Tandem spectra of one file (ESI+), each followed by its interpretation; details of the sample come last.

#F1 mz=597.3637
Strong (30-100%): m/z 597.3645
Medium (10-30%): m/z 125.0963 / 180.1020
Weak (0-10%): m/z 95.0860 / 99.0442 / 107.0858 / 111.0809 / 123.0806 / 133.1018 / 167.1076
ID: Tentatively Stercobilinogen, CCC1C(=O)NC(Cc2[nH]c(Cc3[nH]c(CC4NC(=O)C(C)C4CC)c(C)c3CCC(=O)O)c(CCC(=O)O)c2C)C1C (C33H48N4O6, [M+H]+). This scan alone may not settle the call. Observed at 4.5 min.
Ranked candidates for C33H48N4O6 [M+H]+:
Stercobilinogen, CCC1C(=O)NC(Cc2[nH]c(Cc3[nH]c(CC4NC(=O)C(C)C4CC)c(C)c3CCC(=O)O)c(CCC(=O)O)c2C)C1C (66%)
other (34%)
Peak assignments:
95.0860 C7H11+
99.0442 C5H7O2+
107.0858 C8H11+
111.0809 C7H11O+
167.1076 C10H15O2+
180.1020 C10H14NO2+
597.3645 C33H49N4O6+ precursor

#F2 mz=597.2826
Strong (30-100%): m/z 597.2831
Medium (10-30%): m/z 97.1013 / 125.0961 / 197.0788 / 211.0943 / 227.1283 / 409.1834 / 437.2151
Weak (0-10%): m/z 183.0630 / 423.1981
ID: By mass alone: 97.1013 C7H13+. No formula scored well. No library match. Observed at 4.6 min.

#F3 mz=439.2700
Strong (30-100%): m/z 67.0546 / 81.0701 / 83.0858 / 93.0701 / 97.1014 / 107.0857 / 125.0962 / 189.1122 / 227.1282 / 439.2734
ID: Ranked ion formulas (unconfirmed): C24H39O7+, score 0.52; C25H35N4O3+, score 0.08. Top candidate: [M+H]+ of C24H38O7. Under C24H39O7+: assigned ions: 227.1282 C12H19O4+, 189.1122 C9H17O4+, 107.0857 C8H11+, 97.1014 C7H13+, 93.0701 C7H9+, 83.0858 C6H11+, 81.0701 C6H9+, 67.0546 C5H7+. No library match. Observed at 4.5 min.

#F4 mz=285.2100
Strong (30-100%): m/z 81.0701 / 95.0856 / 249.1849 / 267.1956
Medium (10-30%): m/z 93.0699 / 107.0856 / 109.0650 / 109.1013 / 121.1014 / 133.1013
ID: By mass alone: 109.1013 C8H13+, 107.0856 C8H11+, 95.0856 C7H11+, 93.0699 C7H9+, 81.0701 C6H9+. No formula scored well. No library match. Observed at 4.5 min.

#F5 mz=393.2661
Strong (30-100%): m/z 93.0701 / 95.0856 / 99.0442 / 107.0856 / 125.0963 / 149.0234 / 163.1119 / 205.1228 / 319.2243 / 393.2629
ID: Best ion formula, uncertain: C23H37O5+. Observed at 4.5 min.
Peak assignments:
93.0701 C7H9+
95.0856 C7H11+
99.0442 C5H7O2+
107.0856 C8H11+
149.0234 C8H5O3+
163.1119 C11H15O+
205.1228 C13H17O2+
393.2629 C23H37O5+ precursor

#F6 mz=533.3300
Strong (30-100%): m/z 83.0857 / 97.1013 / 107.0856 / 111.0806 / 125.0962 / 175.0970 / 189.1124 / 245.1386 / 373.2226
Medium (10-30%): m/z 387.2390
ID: Best ion formula, uncertain: C27H49O10+. Observed at 4.5 min.
Peak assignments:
83.0857 C6H11+
97.1013 C7H13+
107.0856 C8H11+
111.0806 C7H11O+
175.0970 C8H15O4+
189.1124 C9H17O4+
245.1386 C12H21O5+
373.2226 C19H33O7+
387.2390 C20H35O7+

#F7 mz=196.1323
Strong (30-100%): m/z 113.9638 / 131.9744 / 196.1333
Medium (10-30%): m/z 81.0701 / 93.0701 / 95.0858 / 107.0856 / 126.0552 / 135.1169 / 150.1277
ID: The ion is C11H18NO2+. Observed at 4.5 min.
Peak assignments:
81.0701 C6H9+
93.0701 C7H9+
95.0858 C7H11+
107.0856 C8H11+ (C3H7NO2 lost)
126.0552 C6H8NO2+ (C5H10 lost)
135.1169 C10H15+ (CH3NO2 lost)
150.1277 C10H16N+ (CH2O2 lost)
196.1333 C11H18NO2+ precursor

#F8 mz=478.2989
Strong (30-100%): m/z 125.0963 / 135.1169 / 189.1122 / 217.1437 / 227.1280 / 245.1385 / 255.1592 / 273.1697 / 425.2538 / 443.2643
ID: Best ion formula, uncertain: C23H44NO9+. Observed at 4.5 min.
Peak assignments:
135.1169 C10H15+
189.1122 C9H17O4+
217.1437 C11H21O4+
227.1280 C12H19O4+
245.1385 C12H21O5+
255.1592 C14H23O4+
273.1697 C14H25O5+
425.2538 C23H37O7+ (2 H2O + NH3 lost)
443.2643 C23H39O8+ (H2O + NH3 lost)

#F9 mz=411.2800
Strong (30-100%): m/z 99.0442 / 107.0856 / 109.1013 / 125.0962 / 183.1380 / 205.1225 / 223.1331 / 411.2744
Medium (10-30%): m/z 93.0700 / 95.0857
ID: By mass alone: 109.1013 C8H13+, 107.0856 C8H11+, 99.0442 C5H7O2+, 95.0857 C7H11+, 93.0700 C7H9+. No formula scored well. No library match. Observed at 4.5 min.

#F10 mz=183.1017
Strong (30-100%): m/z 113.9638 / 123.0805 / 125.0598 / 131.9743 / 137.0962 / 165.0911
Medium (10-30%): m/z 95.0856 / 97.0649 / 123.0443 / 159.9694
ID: C10H15O3+; most likely C10H14O3 as [M+H]+. No structure assigned. Observed at 4.5 min.
Peak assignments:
95.0856 C7H11+ (C3H4O3 lost)
97.0649 C6H9O+ (C4H6O2 lost)
123.0443 C7H7O2+ (C3H8O lost)
125.0598 C7H9O2+ (C3H6O lost)
137.0962 C9H13O+ (CH2O2 lost)
165.0911 C10H13O2+ (H2O lost)

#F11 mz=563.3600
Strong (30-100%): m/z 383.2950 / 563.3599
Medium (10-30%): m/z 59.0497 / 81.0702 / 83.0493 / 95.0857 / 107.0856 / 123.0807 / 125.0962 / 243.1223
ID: By mass alone: 107.0856 C8H11+, 95.0857 C7H11+, 83.0493 C5H7O+, 81.0702 C6H9+, 59.0497 C3H7O+. Ranked ion formulas (unconfirmed): C32H51O8+, score 0.20. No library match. Observed at 4.5 min.

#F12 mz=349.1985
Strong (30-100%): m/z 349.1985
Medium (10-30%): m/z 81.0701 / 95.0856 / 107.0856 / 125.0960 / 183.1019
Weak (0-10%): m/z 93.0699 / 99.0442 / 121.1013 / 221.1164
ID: By mass alone: 107.0856 C8H11+, 99.0442 C5H7O2+, 95.0856 C7H11+, 93.0699 C7H9+, 81.0701 C6H9+. Ranked ion formulas (unconfirmed): C18H30NaO5+, score 0.30. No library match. Observed at 4.5 min.

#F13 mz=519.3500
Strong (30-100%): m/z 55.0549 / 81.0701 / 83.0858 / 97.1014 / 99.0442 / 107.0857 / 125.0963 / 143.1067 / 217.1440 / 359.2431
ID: Best ion formula, uncertain: C27H51O9+. Observed at 4.5 min.
Peak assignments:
55.0549 C4H7+
81.0701 C6H9+
83.0858 C6H11+
97.1014 C7H13+
99.0442 C5H7O2+
107.0857 C8H11+
143.1067 C8H15O2+
217.1440 C11H21O4+
359.2431 C19H35O6+

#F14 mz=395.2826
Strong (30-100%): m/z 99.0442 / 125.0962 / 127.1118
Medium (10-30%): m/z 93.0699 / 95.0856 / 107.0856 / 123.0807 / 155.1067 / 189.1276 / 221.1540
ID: By mass alone: 107.0856 C8H11+, 99.0442 C5H7O2+, 95.0856 C7H11+, 93.0699 C7H9+. Ranked ion formulas (unconfirmed): C20H43O5S+, score 0.17. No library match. Observed at 4.5 min.

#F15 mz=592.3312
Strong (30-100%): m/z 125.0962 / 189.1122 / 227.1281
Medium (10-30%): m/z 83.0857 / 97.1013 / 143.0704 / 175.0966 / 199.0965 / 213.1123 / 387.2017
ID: Best ion formula, uncertain: C28H50NO12+. Observed at 4.6 min.
Peak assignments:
83.0857 C6H11+
97.1013 C7H13+
143.0704 C7H11O3+
175.0966 C8H15O4+
189.1122 C9H17O4+
199.0965 C10H15O4+
213.1123 C11H17O4+
227.1281 C12H19O4+
387.2017 C19H31O8+

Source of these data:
Source: Homo sapiens
Instrument: Q Exactive
This injection: extract: ethanol-water (9:1); material: vagina; method: C18 positive ESI, Q Exactive; clinical group: healthy
Project: Amerindians UrbanizationGradient
